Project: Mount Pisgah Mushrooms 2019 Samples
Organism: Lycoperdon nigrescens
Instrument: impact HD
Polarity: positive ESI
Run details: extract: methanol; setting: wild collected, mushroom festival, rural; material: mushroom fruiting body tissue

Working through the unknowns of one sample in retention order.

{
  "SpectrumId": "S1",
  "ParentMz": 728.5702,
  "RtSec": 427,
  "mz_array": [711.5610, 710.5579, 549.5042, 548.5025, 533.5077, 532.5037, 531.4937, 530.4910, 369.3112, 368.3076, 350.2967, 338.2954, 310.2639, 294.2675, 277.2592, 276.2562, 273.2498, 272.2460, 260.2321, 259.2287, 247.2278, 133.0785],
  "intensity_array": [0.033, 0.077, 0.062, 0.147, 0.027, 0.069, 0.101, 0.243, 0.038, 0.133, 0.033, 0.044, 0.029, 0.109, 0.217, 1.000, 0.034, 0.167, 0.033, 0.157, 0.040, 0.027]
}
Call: Tentative composition C41H78NO9+. A better scan would help confirm this. Much of the strong signal is not assigned to this ion.

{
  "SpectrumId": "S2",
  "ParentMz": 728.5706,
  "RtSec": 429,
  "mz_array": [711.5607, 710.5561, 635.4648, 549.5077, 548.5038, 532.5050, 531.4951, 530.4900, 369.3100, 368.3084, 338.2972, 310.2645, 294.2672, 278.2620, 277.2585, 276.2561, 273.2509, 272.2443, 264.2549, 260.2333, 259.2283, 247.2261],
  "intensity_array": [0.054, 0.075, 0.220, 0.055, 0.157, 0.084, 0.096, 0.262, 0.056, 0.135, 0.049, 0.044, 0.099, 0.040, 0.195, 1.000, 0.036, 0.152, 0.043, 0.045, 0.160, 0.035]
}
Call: Tentative composition C41H78NO9+. A better scan would help confirm this. Much of the strong signal is not assigned to this ion.

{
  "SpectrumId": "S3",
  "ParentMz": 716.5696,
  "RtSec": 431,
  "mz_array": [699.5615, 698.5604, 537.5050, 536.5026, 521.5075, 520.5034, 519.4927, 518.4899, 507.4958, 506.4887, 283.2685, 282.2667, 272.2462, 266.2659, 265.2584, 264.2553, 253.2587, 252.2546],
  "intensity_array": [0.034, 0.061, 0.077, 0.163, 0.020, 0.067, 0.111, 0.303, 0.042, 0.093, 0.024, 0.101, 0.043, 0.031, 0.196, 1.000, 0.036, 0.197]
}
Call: Tentative composition C40H78NO9+. A better scan would help confirm this. Much of the strong signal is not assigned to this ion.

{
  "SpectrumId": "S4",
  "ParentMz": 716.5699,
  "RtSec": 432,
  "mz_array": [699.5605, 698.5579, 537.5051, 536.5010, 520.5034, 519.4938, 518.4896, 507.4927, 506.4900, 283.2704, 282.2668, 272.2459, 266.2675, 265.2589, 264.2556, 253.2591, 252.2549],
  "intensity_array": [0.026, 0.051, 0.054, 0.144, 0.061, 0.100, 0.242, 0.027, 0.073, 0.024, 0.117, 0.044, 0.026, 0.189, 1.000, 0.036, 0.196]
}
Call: Tentative composition C40H78NO9+. A better scan would help confirm this. Much of the strong signal is not assigned to this ion.

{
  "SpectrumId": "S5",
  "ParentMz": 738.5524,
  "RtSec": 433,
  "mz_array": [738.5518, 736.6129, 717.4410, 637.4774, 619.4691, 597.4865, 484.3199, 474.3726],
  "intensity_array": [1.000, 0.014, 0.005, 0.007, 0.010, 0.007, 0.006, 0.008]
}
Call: Tentative composition C40H77NNaO9+. This ion alone may not settle the call.

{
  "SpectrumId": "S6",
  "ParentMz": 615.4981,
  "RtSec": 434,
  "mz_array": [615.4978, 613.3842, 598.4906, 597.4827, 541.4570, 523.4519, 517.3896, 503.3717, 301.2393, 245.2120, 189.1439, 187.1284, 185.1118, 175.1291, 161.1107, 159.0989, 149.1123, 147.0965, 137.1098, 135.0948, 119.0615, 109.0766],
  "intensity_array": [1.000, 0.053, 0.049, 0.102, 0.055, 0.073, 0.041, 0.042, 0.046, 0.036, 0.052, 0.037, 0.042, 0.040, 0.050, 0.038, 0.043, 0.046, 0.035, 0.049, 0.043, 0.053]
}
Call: Small ions: 109.0766 C6H9N2+.

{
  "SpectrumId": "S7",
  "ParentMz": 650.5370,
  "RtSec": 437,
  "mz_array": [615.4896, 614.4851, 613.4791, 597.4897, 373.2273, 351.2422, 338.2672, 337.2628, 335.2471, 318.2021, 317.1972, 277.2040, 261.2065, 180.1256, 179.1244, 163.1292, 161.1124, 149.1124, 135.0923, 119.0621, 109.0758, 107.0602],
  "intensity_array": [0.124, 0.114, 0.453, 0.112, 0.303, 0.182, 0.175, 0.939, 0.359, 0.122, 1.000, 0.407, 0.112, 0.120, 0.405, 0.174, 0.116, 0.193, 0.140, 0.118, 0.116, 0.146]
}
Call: Small ions: 109.0758 C6H9N2+, 107.0602 C6H7N2+.

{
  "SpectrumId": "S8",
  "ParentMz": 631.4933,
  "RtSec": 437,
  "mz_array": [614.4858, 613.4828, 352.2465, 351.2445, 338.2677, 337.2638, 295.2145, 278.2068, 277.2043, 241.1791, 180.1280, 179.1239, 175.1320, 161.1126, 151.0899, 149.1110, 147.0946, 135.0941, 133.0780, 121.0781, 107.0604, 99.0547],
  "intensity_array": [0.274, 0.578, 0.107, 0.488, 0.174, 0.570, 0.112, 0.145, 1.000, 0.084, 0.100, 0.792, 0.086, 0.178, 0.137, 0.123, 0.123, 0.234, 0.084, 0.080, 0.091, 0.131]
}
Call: Mass differences fit H2O to 613.4828. Small ions: 107.0604 C6H7N2+, 99.0547 C4H7N2O+.
